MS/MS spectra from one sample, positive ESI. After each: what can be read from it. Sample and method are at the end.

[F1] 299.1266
105.067,"12"
107.047,"100" "C7H7O+"
121.063,"14" "C8H9O+"
133.063,"56" "C9H9O+"
145.063,"29" "C10H9O+"
227.080,"13"
227.119,"12"
245.092,"12"
255.112,"33"
263.105,"11" "C18H15O2+ (loss of 2 H2O)"
-> Tentative composition C18H19O4+. This ion alone may not settle the call. Observed at 217 s.

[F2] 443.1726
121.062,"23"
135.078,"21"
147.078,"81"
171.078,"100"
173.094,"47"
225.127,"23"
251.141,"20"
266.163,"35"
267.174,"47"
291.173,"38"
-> Ranked ion formulas (unconfirmed): C22H27N4O4S+ (score 0.18, explains 100%). Observed at 220 s.

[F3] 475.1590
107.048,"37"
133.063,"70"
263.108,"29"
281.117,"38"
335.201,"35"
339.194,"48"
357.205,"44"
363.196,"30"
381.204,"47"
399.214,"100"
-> The ion is C24H27O10+. A better scan would help confirm this. Some main peaks are unassigned, so the spectrum may be mixed. Observed at 221 s.

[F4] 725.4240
147.080,"24" "C10H11O+"
171.079,"37" "C12H11O+"
173.096,"15" "C12H13O+"
267.173,"100" "C19H23O+"
268.176,"18"
291.174,"45" "C21H23O+"
309.185,"46" "C21H25O2+"
327.192,"50" "C21H27O3+"
345.204,"87" "C21H29O4+"
346.210,"20"
-> Tentative composition C42H61O10+. Class: Steroids and steroid derivatives. This ion alone may not settle the call. Observed at 227 s.

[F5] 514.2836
126.020,"100" "C2H8NO3S+"
159.113,"41"
208.063,"27" "C7H14NO4S+"
211.148,"29" "C16H19+"
335.236,"89"
353.244,"76" "C24H33O2+"
371.257,"43"
460.246,"38"
478.266,"41"
496.261,"31"
-> Tentatively 7-oxo-taurodeoxycholate, CC(CCC(=O)NCCS(=O)(=O)O)C1CCC2C3C(=O)CC4CC(O)CCC4(C)C3CC(O)C12C (C26H43NO7S, [M+H]+). Class: Steroids and steroid derivatives. Observed at 229 s.
Ranked candidates for C26H43NO7S [M+H]+: 0.62 7-oxo-taurodeoxycholate, CC(CCC(=O)NCCS(=O)(=O)O)C1CCC2C3C(=O)CC4CC(O)CCC4(C)C3CC(O)C12C; 0.38 other

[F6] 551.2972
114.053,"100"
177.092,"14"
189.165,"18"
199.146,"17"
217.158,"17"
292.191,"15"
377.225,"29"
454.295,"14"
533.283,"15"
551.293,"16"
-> Tentative composition C26H48O10P+. This ion alone may not settle the call. Observed at 231 s.

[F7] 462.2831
157.101,"41" "C12H13+"
158.079,"47" "C7H12NO3+"
159.117,"49" "C12H15+"
199.147,"54" "C15H19+"
209.132,"37" "C16H17+"
271.170,"63" "C18H23O2+"
333.223,"40" "C17H33O6+"
351.229,"58" "C24H31O2+"
367.223,"38" "C24H31O3+ (loss of C2H9NO3)"
445.304,"100"
-> Tentative composition C26H40NO6+. Observed at 232 s.

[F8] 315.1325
199.126,"13"
210.087,"15"
212.093,"22"
227.117,"56" "C14H15N2O+ (loss of C3H4O3)"
229.125,"13"
240.091,"30"
241.098,"22" "C14H13N2O2+ (loss of C3H6O2)"
255.112,"100" "C15H15N2O2+ (loss of C2H4O2)"
256.109,"26"
257.126,"19" "C15H17N2O2+ (loss of C2H2O2)"
-> C17H19N2O4+; most likely C17H18N2O4 as [M+H]+. No structure assigned. A better scan would help confirm this. Observed at 233 s.

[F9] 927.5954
335.234,"13"
353.247,"18" "C24H33O2+"
371.257,"9" "C24H35O3+"
410.267,"26" "C26H36NO3+"
428.278,"41" "C26H38NO4+"
429.282,"13"
446.288,"100" "C26H40NO5+"
447.290,"26"
464.299,"28" "C26H42NO6+"
465.302,"8"
-> Tentative composition C52H83N2O12+. Observed at 235 s.

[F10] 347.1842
121.064,"24" "C8H9O+"
147.078,"100"
148.080,"14"
171.081,"70" "C12H11O+"
172.085,"13"
173.095,"60" "C12H13O+"
209.099,"20"
211.110,"14" "C15H15O+"
223.111,"24"
265.156,"66" "C19H21O+ (loss of CH6O4)"
-> Tentative composition C20H27O5+. This ion alone may not settle the call. Observed at 244 s.

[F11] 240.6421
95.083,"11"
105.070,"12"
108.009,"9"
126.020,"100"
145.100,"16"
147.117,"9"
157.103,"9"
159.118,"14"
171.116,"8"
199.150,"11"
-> Unknown. Observed at 245 s.

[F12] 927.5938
335.235,"10" "C24H31O+"
353.246,"12" "C24H33O2+"
371.256,"7" "C24H35O3+"
410.268,"11" "C26H36NO3+"
428.278,"22" "C26H38NO4+"
429.282,"7"
446.288,"100" "C26H40NO5+"
447.292,"28"
448.296,"5"
464.299,"6" "C26H42NO6+"
-> Tentative composition C52H83N2O12+. Observed at 259 s.

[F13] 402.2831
121.101,"22" "C9H13+"
144.099,"28"
158.082,"21" "C7H12NO3+"
177.163,"39" "C13H21+"
195.171,"31"
199.145,"69"
217.158,"66" "C15H21O+"
259.191,"58" "C14H27O4+"
297.205,"46" "C17H29O4+"
402.285,"100" "precursor"
-> C21H40NO6+; most likely C21H39NO6 as [M+H]+. No structure assigned. A better scan would help confirm this. Observed at 267 s.

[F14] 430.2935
147.114,"61"
158.081,"65" "C7H12NO3+"
159.116,"67" "C12H15+"
161.130,"64"
173.130,"62" "C13H17+"
177.126,"51" "C12H17O+"
199.144,"95"
213.162,"68" "C16H21+"
337.250,"100" "C24H33O+ (loss of C2H7NO3)"
412.284,"51" "C26H38NO3+ (loss of H2O)"
-> Tentatively glycohyocholic acid, CC(CCC(=O)NCC(=O)O)C1CCC2C3C(O)C(O)C4CC(O)CCC4(C)C3CCC12C (C26H43NO6, [M+H-2H2O]+). Class: Steroids and steroid derivatives. Observed at 270 s.
Ranked candidates for C26H43NO6 [M+H-2H2O]+: 0.55 glycohyocholic acid, CC(CCC(=O)NCC(=O)O)C1CCC2C3C(O)C(O)C4CC(O)CCC4(C)C3CCC12C; 0.45 other

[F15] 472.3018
119.085,"8" "C9H11+"
126.021,"8"
133.100,"7" "C10H13+"
173.130,"8"
201.162,"8"
213.167,"8"
414.293,"10" "C24H41NNaO3+ (loss of C2H2O2)"
469.281,"7"
470.267,"13"
472.302,"100" "precursor"
-> Tentative composition C26H43NNaO5+. A better scan would help confirm this. Observed at 280 s.

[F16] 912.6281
337.251,"7" "C24H33O+"
355.260,"12"
412.281,"8"
430.292,"84"
431.297,"22"
448.303,"100"
449.306,"27"
462.315,"7"
465.329,"11" "C26H45N2O5+"
470.285,"17"
-> C52H86N3O10+; most likely C26H41NO5 as [2M+NH4]+. No structure assigned. This ion alone may not settle the call. Observed at 287 s.

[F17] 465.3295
159.116,"17" "C12H15+"
211.149,"16" "C16H19+"
319.242,"39" "C24H31+"
337.250,"100" "C24H33O+"
338.254,"21"
355.262,"69" "C24H35O2+"
356.262,"21"
412.282,"21" "C26H38NO3+ (loss of 2 H2O + NH3)"
430.291,"58" "C26H40NO4+ (loss of H2O + NH3)"
431.292,"16"
-> [M+NH4]+ of C26H41NO5; a weak lead is 7-oxo-glycolithocholate, CC(CCC(=O)NCC(=O)O)C1CCC2C3C(=O)CC4CC(O)CCC4(C)C3CCC12C or something close to it. Observed at 287 s.
Ranked candidates for C26H41NO5 [M+NH4]+: 0.37 7-oxo-glycolithocholate, CC(CCC(=O)NCC(=O)O)C1CCC2C3C(=O)CC4CC(O)CCC4(C)C3CCC12C; 0.63 other

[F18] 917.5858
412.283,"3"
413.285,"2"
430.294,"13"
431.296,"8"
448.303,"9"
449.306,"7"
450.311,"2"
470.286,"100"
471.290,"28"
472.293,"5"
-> Tentative composition C52H82N2NaO10+. Observed at 298 s.

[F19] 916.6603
414.299,"27" "C26H40NO3+"
415.302,"7"
430.294,"27" "C26H40NO4+"
431.297,"11"
432.308,"18"
448.305,"23" "C26H42NO5+"
449.306,"9"
470.286,"100"
471.290,"25"
472.299,"12"
-> [2M+NH4]+ of C26H43NO5, probably glycodeoxycholic acid, CC(CCC(=O)NCC(=O)O)C1CCC2C3CCC4CC(O)CCC4(C)C3CC(O)C12C. Class: Steroids and steroid derivatives. This ion alone may not settle the call. Observed at 304 s.

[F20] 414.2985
133.099,"45" "C10H13+"
145.102,"48" "C11H13+"
158.081,"46" "C7H12NO3+"
201.163,"45" "C15H21+"
213.163,"60" "C16H21+"
215.179,"54" "C16H23+"
281.149,"100"
337.217,"46" "C23H29O2+ (loss of C3H11NO)"
337.250,"75" "C24H33O+ (loss of C2H7NO2)"
412.287,"46"
-> The ion is C26H40NO3+. Observed at 305 s.

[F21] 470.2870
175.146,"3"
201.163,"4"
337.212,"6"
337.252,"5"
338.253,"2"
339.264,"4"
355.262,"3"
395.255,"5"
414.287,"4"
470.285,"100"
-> Mass differences fit C2H5NO2 to 395.255. Observed at 311 s.

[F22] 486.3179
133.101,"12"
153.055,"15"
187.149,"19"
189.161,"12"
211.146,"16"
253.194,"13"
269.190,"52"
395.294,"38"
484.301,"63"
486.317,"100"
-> Tentative composition C22H49NO8P+. This ion alone may not settle the call. Observed at 326 s.

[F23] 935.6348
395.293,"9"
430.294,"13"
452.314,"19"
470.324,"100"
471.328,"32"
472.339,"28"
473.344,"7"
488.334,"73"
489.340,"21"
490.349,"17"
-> Tentative composition C53H88N2NaO10+. This ion alone may not settle the call. Observed at 328 s.

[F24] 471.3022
105.068,"42"
147.115,"52"
159.117,"62" "C12H15+"
161.130,"42"
173.130,"42"
199.145,"44"
337.251,"47"
395.259,"80"
413.268,"51"
453.299,"100" "C27H42NaO4+ (loss of H2O)"
-> Tentative composition C27H44NaO5+. This ion alone may not settle the call. Observed at 331 s.

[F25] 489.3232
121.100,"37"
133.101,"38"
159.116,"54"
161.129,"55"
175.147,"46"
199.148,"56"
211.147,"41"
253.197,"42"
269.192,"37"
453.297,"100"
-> By mass alone: 159.116 C12H15+, 133.101 C10H13+. Observed at 332 s.

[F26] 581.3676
141.019,"23" "C6H5O4+"
175.145,"23"
189.160,"29"
203.179,"19" "C15H23+"
215.181,"29"
351.304,"19" "C26H39+"
369.314,"100" "C26H41O+"
370.322,"27"
555.264,"38"
556.270,"20"
-> Tentative composition C32H53O9+. Observed at 340 s.

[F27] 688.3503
120.042,"100"
121.047,"9"
138.053,"47" "C7H8NO2+"
187.149,"6" "C14H19+"
189.160,"6"
199.146,"4" "C15H19+"
201.163,"10" "C15H21+"
245.151,"12" "C16H21O2+"
430.294,"5"
435.320,"5"
-> Tentative composition C33H55NO12P+. A better scan would help confirm this. Observed at 343 s.
Ranked candidates for C33H54NO12P [M+H]+: 0.24 CCC=CCC=CCC=CCC=CCC=CCC=CCCC(=O)OC(CO)COP(=O)(O)OCCNCC1(O)OCC(O)C(O)C1O; 0.21 CCC=CCC=CCC=CCC=CCC=CCC=CCCC(=O)OCC(O)COP(=O)(O)OCCNCC1(O)OCC(O)C(O)C1O; 0.55 other

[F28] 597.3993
141.017,"56" "C6H5O4+"
189.163,"16" "C14H21+"
201.163,"22" "C15H21+"
215.180,"33" "C16H23+"
243.211,"22" "C18H27+"
367.329,"16"
383.331,"18" "C27H43O+"
385.345,"100" "C27H45O+"
386.345,"25"
561.378,"14" "C33H53O7+ (loss of 2 H2O)"
-> C33H57O9+; most likely C33H56O9 as [M+H]+. No structure assigned. Observed at 345 s.

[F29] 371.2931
121.099,"49" "C9H13+"
133.098,"66"
135.116,"77" "C10H15+"
147.115,"67" "C11H15+"
161.132,"67" "C12H17+"
175.145,"47"
187.147,"46" "C14H19+"
201.161,"95" "C15H21+"
215.178,"100" "C16H23+"
371.291,"92" "precursor"
-> Likely Methyl Deoxycholate, COC(=O)CCC(C)C1CCC2C3CCC4CC(O)CCC4(C)C3CC(O)C12C or a close isomer (C25H42O4, [M+H-2H2O]+). Observed at 349 s.
Ranked candidates: 0.11 Methyl Deoxycholate, COC(=O)CCC(C)C1CCC2C3CCC4CC(O)CCC4(C)C3CC(O)C12C as [M+H-2H2O]+; 0.06 COC(=O)CCC(C)C1CCC2C3CCC4CC(O)CCC4(C)C3C(O)CC12C as [M+H-2H2O]+; 0.06 COC(=O)CCC(C)C1CCC2C3C(O)CC4CC(O)CCC4(C)C3CCC12C as [M+H-2H2O]+; 0.04 COC1CCC2(C)C(CCC3C2CC(O)C2(C)C(C(C)CCC(=O)O)CCC32)C1 as [M+H-2H2O]+; 0.04 COC(=O)CCC(C)C1CCC2C3CCC4C=CCCC4(C)C3CC(O)C12C as [M+H-H2O]+; 0.69 other

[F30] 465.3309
159.115,"14" "C12H15+"
211.146,"19" "C16H19+"
319.241,"39" "C24H31+"
337.251,"100" "C24H33O+"
338.254,"27"
355.261,"69" "C24H35O2+"
356.264,"20"
412.282,"21" "C26H38NO3+ (loss of 2 H2O + NH3)"
430.294,"57" "C26H40NO4+ (loss of H2O + NH3)"
431.296,"19"
-> [M+NH4]+ of C26H41NO5; a weak lead is 7-oxo-glycolithocholate, CC(CCC(=O)NCC(=O)O)C1CCC2C3C(=O)CC4CC(O)CCC4(C)C3CCC12C or something close to it. Observed at 353 s.
Ranked candidates for C26H41NO5 [M+NH4]+: 0.34 7-oxo-glycolithocholate, CC(CCC(=O)NCC(=O)O)C1CCC2C3C(=O)CC4CC(O)CCC4(C)C3CCC12C; 0.66 other

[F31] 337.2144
119.085,"9" "C9H11+"
131.080,"9"
149.094,"39" "C10H13O+"
173.131,"11" "C13H17+"
187.111,"13" "C13H15O+"
201.125,"14" "C14H17O+"
281.153,"11" "C19H21O2+ (loss of C4H8)"
282.155,"10"
319.204,"10" "C23H27O+ (loss of H2O)"
337.214,"100" "precursor"
-> Tentative composition C23H29O2+. Observed at 357 s.
Ranked candidates for C23H28O2 [M+H]+: 0.23 4,4,4',4',6,6'-hexamethyl-2,2'-spirobi[3H-chromene], Cc1ccc2c(c1)C(C)(C)CC1(CC(C)(C)c3cc(C)ccc3O1)O2; 0.11 4,4,4',4',6',7-hexamethyl-2,2'-spirobi[3H-chromene], Cc1ccc2c(c1)OC1(CC2(C)C)CC(C)(C)c2cc(C)ccc2O1; 0.10 4,4,4',4',7,7'-hexamethyl-2,2'-spirobi[3H-chromene], Cc1ccc2c(c1)OC1(CC2(C)C)CC(C)(C)c2ccc(C)cc2O1; 0.56 other

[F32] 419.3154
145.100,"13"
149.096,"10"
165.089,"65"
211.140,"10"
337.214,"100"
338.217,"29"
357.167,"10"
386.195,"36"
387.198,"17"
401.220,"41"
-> The ion is C26H43O4+. A better scan would help confirm this. Some main peaks are unassigned, so the spectrum may be mixed. Observed at 360 s.

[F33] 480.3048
121.101,"8" "C9H13+"
147.116,"8" "C11H15+"
161.096,"9" "C11H13O+"
184.074,"10"
231.175,"9" "C16H23O+"
308.294,"26" "C20H38NO+"
309.291,"8"
337.249,"11" "C17H38O4P+"
339.286,"100" "C21H39O3+"
340.294,"29"
-> Tentative composition C23H47NO7P+. Observed at 362 s.

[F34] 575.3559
109.100,"7" "C8H13+"
141.018,"25" "C6H5O4+"
161.096,"13" "C11H13O+"
173.097,"8" "C12H13O+"
263.239,"15"
381.314,"18"
399.261,"9"
399.323,"100"
400.326,"29"
573.343,"9"
-> Tentative composition C31H52NaO8+. This ion alone may not settle the call. Observed at 363 s.

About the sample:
Source given for the study: animalia
MS platform: maXis
Preparation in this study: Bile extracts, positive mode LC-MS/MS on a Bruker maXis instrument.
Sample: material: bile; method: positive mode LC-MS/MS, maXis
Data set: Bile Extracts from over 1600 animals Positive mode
